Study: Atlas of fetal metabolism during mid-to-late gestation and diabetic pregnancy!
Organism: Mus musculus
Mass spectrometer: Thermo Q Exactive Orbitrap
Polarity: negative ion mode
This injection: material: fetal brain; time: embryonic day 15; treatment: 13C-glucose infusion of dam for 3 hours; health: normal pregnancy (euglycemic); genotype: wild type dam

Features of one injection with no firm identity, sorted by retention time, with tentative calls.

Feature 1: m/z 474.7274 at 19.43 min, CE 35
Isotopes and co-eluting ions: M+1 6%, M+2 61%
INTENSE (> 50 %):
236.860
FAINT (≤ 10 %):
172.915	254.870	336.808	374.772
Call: Likely inorganic or metal-containing ion. A better scan would help confirm this. Confidence 0.78.

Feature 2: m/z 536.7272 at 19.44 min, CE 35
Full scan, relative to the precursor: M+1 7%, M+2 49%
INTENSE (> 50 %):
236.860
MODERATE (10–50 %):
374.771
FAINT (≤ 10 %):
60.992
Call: Likely inorganic or metal-containing ion. Confidence 0.80.

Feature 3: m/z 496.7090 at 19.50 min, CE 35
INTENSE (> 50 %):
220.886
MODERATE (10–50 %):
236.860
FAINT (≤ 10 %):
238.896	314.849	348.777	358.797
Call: Likely inorganic or metal-containing ion. Confidence 0.80.

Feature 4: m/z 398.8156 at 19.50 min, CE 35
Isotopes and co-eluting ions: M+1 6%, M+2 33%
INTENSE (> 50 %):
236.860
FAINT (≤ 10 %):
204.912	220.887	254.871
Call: Likely inorganic or metal-containing ion. Confidence 0.80.

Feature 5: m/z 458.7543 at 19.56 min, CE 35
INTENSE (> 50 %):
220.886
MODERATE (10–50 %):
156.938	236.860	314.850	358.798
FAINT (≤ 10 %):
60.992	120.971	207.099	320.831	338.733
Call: Likely inorganic or metal-containing ion. Confidence 0.80.

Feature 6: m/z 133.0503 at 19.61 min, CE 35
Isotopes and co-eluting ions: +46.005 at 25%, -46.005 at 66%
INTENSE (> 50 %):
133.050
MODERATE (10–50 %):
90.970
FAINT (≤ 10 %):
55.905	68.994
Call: Best ion formula, uncertain: C5H9O4-.

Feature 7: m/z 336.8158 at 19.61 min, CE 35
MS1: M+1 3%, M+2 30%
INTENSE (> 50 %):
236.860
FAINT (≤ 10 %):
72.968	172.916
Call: Likely inorganic or metal-containing ion. Confidence 0.80.

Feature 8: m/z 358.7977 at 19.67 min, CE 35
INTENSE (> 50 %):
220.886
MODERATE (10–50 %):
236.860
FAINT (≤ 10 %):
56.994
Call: Likely inorganic or metal-containing ion. Confidence 0.80.

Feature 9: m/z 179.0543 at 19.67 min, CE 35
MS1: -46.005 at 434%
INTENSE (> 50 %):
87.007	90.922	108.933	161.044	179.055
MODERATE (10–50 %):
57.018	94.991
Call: Best ion formula, uncertain: C6H11O6-. This ion alone may not settle the call. Much of the strong signal is not assigned to this ion.

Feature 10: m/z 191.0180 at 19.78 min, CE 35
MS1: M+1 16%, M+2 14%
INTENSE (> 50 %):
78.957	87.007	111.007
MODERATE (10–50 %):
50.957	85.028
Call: Tentatively Citric acid, O=C(O)CC(O)(CC(=O)O)C(=O)O (C6H8O7, [M-H]-). Much of the strong signal is not assigned to this ion.

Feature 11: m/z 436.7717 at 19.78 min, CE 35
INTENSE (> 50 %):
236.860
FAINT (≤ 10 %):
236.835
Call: Likely inorganic or metal-containing ion. A better scan would help confirm this. Confidence 0.78.

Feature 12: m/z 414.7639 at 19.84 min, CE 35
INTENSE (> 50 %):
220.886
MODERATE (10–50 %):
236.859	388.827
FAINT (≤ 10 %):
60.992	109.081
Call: Likely inorganic or metal-containing ion. A better scan would help confirm this. Confidence 0.78.

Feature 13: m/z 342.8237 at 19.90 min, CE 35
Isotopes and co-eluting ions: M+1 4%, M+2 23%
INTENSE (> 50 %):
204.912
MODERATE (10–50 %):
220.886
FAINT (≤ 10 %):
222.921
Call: Likely inorganic or metal-containing ion. Confidence 0.80.

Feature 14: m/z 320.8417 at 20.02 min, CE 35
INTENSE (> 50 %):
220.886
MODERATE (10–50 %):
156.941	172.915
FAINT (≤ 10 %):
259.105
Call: Likely inorganic or metal-containing ion. Confidence 0.80.

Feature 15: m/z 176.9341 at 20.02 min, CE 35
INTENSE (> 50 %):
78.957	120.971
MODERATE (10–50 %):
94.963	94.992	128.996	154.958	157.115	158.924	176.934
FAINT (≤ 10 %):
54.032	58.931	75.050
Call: Likely inorganic or metal-containing ion. Confidence 0.80.

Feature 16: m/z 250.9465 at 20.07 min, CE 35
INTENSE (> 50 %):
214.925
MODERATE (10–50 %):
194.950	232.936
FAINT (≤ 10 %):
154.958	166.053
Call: Likely inorganic or metal-containing ion. Confidence 0.80.

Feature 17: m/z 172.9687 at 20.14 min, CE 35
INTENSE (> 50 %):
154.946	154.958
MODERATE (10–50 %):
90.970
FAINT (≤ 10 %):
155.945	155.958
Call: Likely inorganic or metal-containing ion. Confidence 0.80. The spectrum may be mixed.

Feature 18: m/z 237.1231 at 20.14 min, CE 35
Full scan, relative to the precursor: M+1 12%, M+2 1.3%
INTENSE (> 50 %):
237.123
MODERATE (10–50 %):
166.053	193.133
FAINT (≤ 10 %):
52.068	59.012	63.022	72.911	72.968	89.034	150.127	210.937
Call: Best ion formula, uncertain: C12H17N2O3-. A better scan would help confirm this.

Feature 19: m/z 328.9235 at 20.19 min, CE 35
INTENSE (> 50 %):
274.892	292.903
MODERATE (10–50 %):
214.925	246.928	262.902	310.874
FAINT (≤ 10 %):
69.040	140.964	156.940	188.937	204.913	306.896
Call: Likely inorganic or metal-containing ion. Confidence 0.80.

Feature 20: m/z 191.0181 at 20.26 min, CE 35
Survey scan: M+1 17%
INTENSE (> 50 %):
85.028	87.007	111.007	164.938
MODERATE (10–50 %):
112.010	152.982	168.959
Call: Ion formula C6H7O7-; adduct and structure open. A better scan would help confirm this. Much of the strong signal is not assigned to this ion.

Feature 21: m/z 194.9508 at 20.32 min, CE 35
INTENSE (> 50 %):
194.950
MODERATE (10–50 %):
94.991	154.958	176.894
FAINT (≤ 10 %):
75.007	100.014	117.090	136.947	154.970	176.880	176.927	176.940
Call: Likely inorganic or metal-containing ion. Confidence 0.80.

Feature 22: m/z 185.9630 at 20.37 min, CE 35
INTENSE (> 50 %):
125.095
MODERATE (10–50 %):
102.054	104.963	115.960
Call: Likely inorganic or metal-containing ion. A better scan would help confirm this. Confidence 0.78.

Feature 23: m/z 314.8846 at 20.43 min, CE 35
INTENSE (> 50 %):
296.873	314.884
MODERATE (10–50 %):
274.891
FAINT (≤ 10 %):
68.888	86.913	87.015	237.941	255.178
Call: Likely inorganic or metal-containing ion. Confidence 0.65.

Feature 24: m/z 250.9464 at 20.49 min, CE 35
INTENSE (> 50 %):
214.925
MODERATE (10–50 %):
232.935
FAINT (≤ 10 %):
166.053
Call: Likely inorganic or metal-containing ion. Confidence 0.80.

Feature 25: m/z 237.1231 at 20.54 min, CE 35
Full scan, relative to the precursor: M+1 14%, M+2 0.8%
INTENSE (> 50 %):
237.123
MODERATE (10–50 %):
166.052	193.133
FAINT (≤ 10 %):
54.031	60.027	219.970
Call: Best ion formula, uncertain: C12H17N2O3-.

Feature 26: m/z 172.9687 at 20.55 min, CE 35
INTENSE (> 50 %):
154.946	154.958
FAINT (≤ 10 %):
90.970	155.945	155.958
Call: Likely inorganic or metal-containing ion. Confidence 0.80. The spectrum may be mixed.

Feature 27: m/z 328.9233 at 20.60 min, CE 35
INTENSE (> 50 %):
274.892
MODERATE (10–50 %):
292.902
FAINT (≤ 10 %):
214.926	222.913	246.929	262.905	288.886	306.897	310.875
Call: Likely inorganic or metal-containing ion. Confidence 0.80.

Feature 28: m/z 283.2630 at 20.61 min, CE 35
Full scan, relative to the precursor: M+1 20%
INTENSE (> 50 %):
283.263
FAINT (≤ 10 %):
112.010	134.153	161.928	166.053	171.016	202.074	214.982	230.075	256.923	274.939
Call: Best ion formula, uncertain: C18H35O2-.

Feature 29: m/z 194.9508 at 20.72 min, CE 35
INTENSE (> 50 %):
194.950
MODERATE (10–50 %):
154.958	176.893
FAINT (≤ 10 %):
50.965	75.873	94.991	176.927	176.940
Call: Likely inorganic or metal-containing ion. Confidence 0.80.
